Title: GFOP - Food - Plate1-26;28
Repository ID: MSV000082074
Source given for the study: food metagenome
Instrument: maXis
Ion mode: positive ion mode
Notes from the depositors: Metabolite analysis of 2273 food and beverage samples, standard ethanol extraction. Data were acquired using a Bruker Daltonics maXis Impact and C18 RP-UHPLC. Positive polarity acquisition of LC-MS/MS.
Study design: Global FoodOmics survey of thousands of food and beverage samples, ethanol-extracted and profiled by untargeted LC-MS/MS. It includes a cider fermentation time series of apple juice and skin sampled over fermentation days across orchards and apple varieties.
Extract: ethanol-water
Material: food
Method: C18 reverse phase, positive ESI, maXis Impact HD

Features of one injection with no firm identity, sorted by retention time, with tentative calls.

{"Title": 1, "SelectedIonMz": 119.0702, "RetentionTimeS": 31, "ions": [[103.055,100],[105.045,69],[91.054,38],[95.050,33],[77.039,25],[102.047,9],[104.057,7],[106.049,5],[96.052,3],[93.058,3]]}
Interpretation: Ion formula probably C5H11O3+. Much of the strong signal is not assigned to this ion.

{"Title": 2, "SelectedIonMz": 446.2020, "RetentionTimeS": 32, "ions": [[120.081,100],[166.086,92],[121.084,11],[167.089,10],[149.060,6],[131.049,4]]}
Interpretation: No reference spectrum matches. No confident formula. By mass alone: 166.086 C9H12NO2+, 120.081 C8H10N+.

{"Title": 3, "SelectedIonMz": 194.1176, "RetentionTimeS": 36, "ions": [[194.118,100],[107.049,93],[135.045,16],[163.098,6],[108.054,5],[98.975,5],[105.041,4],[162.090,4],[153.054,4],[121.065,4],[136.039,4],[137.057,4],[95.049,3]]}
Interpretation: The ion is C11H16NO2+. A better scan would help confirm this. Confidence 0.98.
Ranked candidates: (4-carboxyphenyl)methyl-trimethylazanium, C[N+](C)(C)Cc1ccc(C(=O)O)cc1 as [M]+ 13%; 2-phenyl-2-(trimethylazaniumyl)acetate, C[N+](C)(C)C(C(=O)[O-])c1ccccc1 as [M+H]+ 3%; C[N+](C)(C)CC(=O)c1ccc(O)cc1 as [M]+ (in silico) 3%; not listed 81%
Peak assignments: 107.049 = C7H7O+ loss of C4H9NO; 121.065 = C8H9O+ loss of C3H7NO; 135.045 = C8H7O2+ loss of C3H9N; 136.039 = C7H6NO2+ loss of C4H10; 194.118 = C11H16NO2+ (precursor)

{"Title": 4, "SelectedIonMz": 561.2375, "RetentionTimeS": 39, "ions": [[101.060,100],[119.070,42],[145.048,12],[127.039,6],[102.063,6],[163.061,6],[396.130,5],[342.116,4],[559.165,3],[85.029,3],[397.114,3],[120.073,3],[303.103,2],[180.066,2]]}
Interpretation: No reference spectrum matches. No confident formula. By mass alone: 127.039 C6H7O3+, 119.070 C5H11O3+, 101.060 C5H9O2+.

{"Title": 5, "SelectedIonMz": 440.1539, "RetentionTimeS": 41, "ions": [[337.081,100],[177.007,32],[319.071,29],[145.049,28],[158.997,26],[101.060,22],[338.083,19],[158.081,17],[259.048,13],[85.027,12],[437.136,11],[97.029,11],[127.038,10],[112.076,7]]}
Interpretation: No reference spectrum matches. No confident formula. By mass alone: 158.081 C7H12NO3+, 101.060 C5H9O2+, 97.029 C5H5O2+.

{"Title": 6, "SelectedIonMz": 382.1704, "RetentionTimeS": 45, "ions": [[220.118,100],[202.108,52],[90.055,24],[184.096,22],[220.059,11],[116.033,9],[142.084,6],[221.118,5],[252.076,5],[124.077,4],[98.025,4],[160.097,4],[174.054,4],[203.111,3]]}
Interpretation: Tentatively CC(C)(COC1OC(CO)C(O)C(O)C1O)C(O)C(=O)NCCC(=O)O or a related isomer (C15H27NO10, [M+H]+). Likely class: Fatty Acyls. Confidence 0.55.
Ranked candidates for C15H27NO10 [M+H]+: CC(C)(COC1OC(CO)C(O)C(O)C1O)C(O)C(=O)NCCC(=O)O 24%; not listed 76%
Peak assignments: 90.055 = C3H8NO2+; 116.033 = C4H6NO3+; 184.096 = C9H14NO3+; 202.108 = C9H16NO4+; 220.118 = C9H18NO5+

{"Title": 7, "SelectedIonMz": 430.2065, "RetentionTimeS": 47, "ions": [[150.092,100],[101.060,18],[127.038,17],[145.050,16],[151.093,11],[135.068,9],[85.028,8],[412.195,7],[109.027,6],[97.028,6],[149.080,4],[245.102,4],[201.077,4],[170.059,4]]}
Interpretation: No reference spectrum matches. No confident formula. By mass alone: 150.092 C9H12NO+, 145.050 C7H5N4+, 101.060 C5H9O2+, 97.028 C5H5O2+, 85.028 C4H5O2+.

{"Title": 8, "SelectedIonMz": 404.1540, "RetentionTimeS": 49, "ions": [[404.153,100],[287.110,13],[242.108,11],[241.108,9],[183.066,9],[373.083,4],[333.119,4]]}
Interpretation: Ion formula probably C15H27NNaO10+. A better scan would help confirm this. Confidence 0.51.
Peak assignments: 287.110 = C11H20NaO7+; 333.119 = C14H21O9+ loss of CH6NNaO; 404.153 = C15H27NNaO10+ (precursor)

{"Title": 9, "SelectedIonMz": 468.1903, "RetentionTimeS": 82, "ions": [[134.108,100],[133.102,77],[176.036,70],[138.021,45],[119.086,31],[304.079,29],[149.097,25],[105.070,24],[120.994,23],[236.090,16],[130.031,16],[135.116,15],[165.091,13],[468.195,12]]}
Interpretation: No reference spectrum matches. No confident formula. By mass alone: 105.070 C8H9+.

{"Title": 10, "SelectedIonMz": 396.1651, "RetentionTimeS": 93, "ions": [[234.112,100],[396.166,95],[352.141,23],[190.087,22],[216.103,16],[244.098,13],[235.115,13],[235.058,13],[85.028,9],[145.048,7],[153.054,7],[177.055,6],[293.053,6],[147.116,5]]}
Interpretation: Ion C19H26NO8+, likely [M+H]+ of C19H25NO8; structure open. Confidence 0.86.
Peak assignments: 85.028 = C4H5O2+; 147.116 = C11H15+; 153.054 = C8H9O3+; 177.055 = C10H9O3+; 190.087 = C11H12NO2+; 234.112 = C13H16NO3+; 396.166 = C19H26NO8+ (precursor)

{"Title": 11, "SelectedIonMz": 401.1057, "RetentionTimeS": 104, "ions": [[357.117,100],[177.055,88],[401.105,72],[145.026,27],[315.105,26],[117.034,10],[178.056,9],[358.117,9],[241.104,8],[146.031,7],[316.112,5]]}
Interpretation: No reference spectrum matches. No confident formula. Neutral losses: CO2 to 357.117, C3H2O3 to 315.105.

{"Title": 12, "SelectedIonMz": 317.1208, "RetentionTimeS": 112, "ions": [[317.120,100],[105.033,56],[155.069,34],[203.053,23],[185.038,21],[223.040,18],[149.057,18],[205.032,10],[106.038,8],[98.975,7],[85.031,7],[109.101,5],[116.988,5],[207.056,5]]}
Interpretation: Ion formula probably C12H22NaO8+. The call may need more than this one scan. Confidence 0.79.
Peak assignments: 105.033 = C7H5O+; 109.101 = C8H13+; 149.057 = C7H10NaO2+; 155.069 = C6H12NaO3+; 203.053 = C6H12NaO6+; 205.032 = C5H10NaO7+; 317.120 = C12H22NaO8+ (precursor)

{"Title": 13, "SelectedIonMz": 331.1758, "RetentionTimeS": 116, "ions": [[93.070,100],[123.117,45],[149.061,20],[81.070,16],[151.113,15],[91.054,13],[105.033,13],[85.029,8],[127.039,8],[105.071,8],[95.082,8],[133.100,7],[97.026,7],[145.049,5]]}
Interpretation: Ion formula probably C16H27O7+. Confidence 0.76.
Peak assignments: 81.070 = C6H9+; 85.029 = C4H5O2+; 91.054 = C7H7+; 93.070 = C7H9+; 105.033 = C7H5O+; 123.117 = C9H15+; 127.039 = C6H7O3+; 145.049 = C6H9O4+; 149.061 = C9H9O2+

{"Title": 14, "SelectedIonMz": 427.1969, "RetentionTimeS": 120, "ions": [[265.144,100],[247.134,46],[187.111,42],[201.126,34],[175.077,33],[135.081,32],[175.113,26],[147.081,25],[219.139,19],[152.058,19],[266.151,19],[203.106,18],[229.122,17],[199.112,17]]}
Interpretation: Ion C21H31O9+, likely [M+H]+ of C21H30O9; structure open. A better scan would help confirm this. Confidence 0.76.
Peak assignments: 135.081 = C9H11O+; 187.111 = C13H15O+; 199.112 = C14H15O+; 203.106 = C13H15O2+; 229.122 = C15H17O2+; 265.144 = C15H21O4+; 266.151 = C15H22O4+•

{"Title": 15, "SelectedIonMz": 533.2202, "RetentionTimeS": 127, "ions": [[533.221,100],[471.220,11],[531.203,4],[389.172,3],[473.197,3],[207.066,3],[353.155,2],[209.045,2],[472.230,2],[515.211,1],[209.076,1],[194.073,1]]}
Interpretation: Ion C22H38NaO13+, likely [M+Na]+ of C22H38O13; structure open.
